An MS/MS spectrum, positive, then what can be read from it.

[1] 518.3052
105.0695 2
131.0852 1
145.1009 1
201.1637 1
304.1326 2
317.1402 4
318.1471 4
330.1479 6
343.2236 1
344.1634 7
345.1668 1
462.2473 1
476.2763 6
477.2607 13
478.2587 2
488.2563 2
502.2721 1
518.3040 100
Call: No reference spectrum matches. No formula scored well. Fragments with one fitting formula: 145.1009 C11H13+, 131.0852 C10H11+, 105.0695 C8H9+. Eluted at 7.4 min.

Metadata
Sample origin: Alternaria
Acquired on: Q Exactive
Study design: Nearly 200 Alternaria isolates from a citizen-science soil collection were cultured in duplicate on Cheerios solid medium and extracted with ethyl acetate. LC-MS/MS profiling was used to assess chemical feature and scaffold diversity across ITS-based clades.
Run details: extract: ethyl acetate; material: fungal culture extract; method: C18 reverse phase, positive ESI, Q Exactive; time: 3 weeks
Title: Chemical and Genetic Fungal Diversity
